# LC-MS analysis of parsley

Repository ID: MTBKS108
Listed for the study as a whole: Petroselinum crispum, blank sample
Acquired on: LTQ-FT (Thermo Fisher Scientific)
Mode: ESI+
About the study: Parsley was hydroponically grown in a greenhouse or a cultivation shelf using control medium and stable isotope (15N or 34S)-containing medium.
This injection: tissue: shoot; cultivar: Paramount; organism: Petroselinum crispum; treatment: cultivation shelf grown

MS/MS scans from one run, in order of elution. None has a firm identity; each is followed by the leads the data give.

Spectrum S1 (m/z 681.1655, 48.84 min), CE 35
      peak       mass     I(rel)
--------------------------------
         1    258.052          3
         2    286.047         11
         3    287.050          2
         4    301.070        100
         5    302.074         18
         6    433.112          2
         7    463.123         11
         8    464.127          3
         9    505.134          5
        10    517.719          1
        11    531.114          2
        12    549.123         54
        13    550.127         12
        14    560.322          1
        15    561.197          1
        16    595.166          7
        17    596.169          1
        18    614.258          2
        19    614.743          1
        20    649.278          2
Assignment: Likely formula C30H32O18 ([M+H]+, ion C30H33O18+).
Peaks:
- m/z 286.047 C15H10O6+•
- m/z 301.070 C16H13O6+
- m/z 463.123 C22H23O11+
- m/z 505.134 C24H25O12+
- m/z 549.123 C25H25O14+
- m/z 595.166 C27H31O15+ (loss of C3H2O3)

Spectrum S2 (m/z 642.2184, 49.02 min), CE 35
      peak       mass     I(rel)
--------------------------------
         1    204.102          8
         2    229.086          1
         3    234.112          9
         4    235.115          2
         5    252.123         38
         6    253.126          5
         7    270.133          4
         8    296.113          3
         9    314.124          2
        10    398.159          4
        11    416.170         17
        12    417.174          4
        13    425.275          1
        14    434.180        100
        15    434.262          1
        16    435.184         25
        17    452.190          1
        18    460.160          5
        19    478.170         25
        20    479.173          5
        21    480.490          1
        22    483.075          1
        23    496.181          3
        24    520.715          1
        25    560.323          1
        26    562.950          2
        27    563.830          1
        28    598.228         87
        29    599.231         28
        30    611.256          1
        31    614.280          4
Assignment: Mass differences fit CO2 to 598.228. Tentative formulas, best first: C32H36NO13+ 0.50; C33H40NO8S2+ 0.46.

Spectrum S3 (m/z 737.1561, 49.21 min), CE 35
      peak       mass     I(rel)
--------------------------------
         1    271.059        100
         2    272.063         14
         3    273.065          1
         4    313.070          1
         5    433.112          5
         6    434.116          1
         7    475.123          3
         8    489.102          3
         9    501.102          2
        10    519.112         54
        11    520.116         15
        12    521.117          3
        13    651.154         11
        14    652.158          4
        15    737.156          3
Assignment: Best ion formula, uncertain: C32H33O20+.
Peaks:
- m/z 271.059 C15H11O5+
- m/z 433.112 C21H21O10+
- m/z 519.112 C24H23O13+
- m/z 651.154 C29H31O17+ (loss of C3H2O3)
- m/z 737.156 C32H33O20+ (precursor)

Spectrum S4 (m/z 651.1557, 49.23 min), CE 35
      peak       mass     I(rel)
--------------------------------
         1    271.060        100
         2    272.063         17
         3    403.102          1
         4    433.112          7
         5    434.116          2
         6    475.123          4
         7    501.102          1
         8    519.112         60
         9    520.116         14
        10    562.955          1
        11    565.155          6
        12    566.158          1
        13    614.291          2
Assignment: Likely formula C29H30O17 ([M+H]+, ion C29H31O17+).
Peaks:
- m/z 271.060 C15H11O5+
- m/z 433.112 C21H21O10+
- m/z 519.112 C24H23O13+
- m/z 565.155 C26H29O14+ (loss of C3H2O3)

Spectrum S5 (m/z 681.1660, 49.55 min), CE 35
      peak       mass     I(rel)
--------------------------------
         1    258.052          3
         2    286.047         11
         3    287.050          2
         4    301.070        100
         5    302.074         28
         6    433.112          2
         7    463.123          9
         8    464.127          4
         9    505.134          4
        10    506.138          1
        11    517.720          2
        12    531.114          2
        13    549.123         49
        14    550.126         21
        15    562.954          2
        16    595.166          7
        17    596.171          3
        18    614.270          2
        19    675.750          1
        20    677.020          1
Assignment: Likely formula C30H32O18 ([M+H]+, ion C30H33O18+).
Peaks:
- m/z 286.047 C15H10O6+•
- m/z 301.070 C16H13O6+
- m/z 463.123 C22H23O11+
- m/z 505.134 C24H25O12+
- m/z 549.123 C25H25O14+
- m/z 595.166 C27H31O15+ (loss of C3H2O3)

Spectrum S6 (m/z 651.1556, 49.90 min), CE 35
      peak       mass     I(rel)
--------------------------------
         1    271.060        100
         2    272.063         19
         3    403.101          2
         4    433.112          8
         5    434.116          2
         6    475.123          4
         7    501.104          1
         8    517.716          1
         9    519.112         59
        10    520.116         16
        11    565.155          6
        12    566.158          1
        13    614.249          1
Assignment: Likely formula C29H30O17 ([M+H]+, ion C29H31O17+).
Peaks:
- m/z 271.060 C15H11O5+
- m/z 433.112 C21H21O10+
- m/z 519.112 C24H23O13+
- m/z 565.155 C26H29O14+ (loss of C3H2O3)

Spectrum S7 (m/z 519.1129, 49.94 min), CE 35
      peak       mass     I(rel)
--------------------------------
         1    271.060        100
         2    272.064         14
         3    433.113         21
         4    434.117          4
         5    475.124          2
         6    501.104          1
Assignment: [M+H]+ of C24H22O13; a weak lead is O=C(O)CC(=O)OCC1OC(Oc2cc(O)c3c(=O)cc(-c4ccc(O)cc4)oc3c2)C(O)C(O)C1O or something close to it.
Peaks:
- m/z 271.060 C15H11O5+
- m/z 433.113 C21H21O10+ (loss of C3H2O3)

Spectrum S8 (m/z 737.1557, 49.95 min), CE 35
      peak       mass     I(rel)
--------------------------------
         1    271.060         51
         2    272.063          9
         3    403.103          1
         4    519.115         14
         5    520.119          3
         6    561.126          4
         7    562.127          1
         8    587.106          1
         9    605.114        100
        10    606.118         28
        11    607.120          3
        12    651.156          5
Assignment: Best ion formula, uncertain: C32H33O20+.
Peaks:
- m/z 271.060 C15H11O5+
- m/z 519.115 C24H23O13+
- m/z 561.126 C26H25O14+
- m/z 605.114 C27H25O16+
- m/z 651.156 C29H31O17+ (loss of C3H2O3)

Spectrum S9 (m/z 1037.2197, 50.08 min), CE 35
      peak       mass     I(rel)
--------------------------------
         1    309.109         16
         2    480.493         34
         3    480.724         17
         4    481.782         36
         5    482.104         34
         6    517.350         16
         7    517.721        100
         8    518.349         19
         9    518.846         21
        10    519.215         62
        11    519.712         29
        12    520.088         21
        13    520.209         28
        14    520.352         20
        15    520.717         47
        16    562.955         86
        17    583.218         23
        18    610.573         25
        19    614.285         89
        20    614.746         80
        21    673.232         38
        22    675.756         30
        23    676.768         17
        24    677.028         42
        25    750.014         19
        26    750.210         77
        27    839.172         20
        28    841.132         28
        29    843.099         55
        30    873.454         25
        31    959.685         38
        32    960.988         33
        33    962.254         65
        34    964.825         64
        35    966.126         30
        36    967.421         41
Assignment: Best ion formula, uncertain: C48H45O26+. Some main peaks are unassigned, so the spectrum may be mixed.

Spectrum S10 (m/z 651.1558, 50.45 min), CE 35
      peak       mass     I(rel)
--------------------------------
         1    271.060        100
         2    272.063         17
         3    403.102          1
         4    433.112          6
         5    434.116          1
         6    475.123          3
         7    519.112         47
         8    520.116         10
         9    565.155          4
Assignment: Likely formula C29H30O17 ([M+H]+, ion C29H31O17+).
Peaks:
- m/z 271.060 C15H11O5+
- m/z 433.112 C21H21O10+
- m/z 519.112 C24H23O13+
- m/z 565.155 C26H29O14+ (loss of C3H2O3)

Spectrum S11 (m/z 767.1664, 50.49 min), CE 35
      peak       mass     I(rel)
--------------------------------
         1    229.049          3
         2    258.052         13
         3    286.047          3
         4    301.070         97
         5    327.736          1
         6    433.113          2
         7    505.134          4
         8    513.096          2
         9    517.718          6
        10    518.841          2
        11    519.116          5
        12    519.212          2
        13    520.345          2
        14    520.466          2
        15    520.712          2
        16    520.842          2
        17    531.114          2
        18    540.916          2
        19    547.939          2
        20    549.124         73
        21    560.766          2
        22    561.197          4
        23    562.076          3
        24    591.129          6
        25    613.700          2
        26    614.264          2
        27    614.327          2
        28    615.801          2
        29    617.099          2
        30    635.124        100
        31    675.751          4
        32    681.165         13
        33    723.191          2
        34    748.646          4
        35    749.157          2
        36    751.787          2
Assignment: Best ion formula, uncertain: C33H35O21+.
Peaks:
- m/z 258.052 C14H10O5+•
- m/z 301.070 C16H13O6+
- m/z 505.134 C24H25O12+
- m/z 549.124 C25H25O14+
- m/z 635.124 C28H27O17+
- m/z 681.165 C30H33O18+ (loss of C3H2O3)

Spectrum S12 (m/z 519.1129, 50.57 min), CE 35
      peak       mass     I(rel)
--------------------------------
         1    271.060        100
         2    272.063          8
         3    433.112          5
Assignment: [M+H]+ of C24H22O13; probably O=C(O)CC(=O)OCC1OC(Oc2cc(O)c3c(=O)cc(-c4ccc(O)cc4)oc3c2)C(O)C(O)C1O or a near isomer.
Peaks:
- m/z 271.060 C15H11O5+
- m/z 433.112 C21H21O10+ (loss of C3H2O3)

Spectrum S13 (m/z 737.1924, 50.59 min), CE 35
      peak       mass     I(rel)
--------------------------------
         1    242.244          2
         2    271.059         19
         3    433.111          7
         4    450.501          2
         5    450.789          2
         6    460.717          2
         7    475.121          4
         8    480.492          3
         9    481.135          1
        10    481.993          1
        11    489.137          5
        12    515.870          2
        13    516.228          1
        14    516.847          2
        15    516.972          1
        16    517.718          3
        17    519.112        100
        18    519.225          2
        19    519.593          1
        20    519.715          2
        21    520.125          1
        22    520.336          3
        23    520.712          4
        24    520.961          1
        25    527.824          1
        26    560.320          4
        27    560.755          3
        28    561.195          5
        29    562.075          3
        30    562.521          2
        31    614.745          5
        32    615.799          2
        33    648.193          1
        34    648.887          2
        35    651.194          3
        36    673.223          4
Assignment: Best ion formula, uncertain: C33H37O19+.
Peaks:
- m/z 271.059 C15H11O5+
- m/z 519.112 C24H23O13+
- m/z 561.195 C28H33O12+

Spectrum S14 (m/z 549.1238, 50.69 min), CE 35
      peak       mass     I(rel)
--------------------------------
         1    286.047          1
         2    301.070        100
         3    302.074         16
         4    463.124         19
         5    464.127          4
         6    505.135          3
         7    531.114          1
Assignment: [M+H]+ of C25H24O14; probably Chrysoeriol 7-O-(6''-malonyl-glucoside), COc1cc(-c2cc(=O)c3c(O)cc(OC4OC(COC(=O)CC(=O)O)C(O)C(O)C4O)cc3o2)ccc1O or a near isomer.
Peaks:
- m/z 301.070 C16H13O6+
- m/z 463.124 C22H23O11+ (loss of C3H2O3)

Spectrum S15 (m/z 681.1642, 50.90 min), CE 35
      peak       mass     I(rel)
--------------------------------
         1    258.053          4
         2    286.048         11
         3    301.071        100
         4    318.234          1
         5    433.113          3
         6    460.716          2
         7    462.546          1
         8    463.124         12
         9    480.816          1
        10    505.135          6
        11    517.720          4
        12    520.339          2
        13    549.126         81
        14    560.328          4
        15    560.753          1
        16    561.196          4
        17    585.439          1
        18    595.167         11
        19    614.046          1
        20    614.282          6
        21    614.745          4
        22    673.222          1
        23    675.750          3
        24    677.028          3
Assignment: Likely formula C30H32O18 ([M+H]+, ion C30H33O18+).
Peaks:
- m/z 286.048 C15H10O6+•
- m/z 301.071 C16H13O6+
- m/z 463.124 C22H23O11+
- m/z 505.135 C24H25O12+
- m/z 549.126 C25H25O14+
- m/z 595.167 C27H31O15+ (loss of C3H2O3)
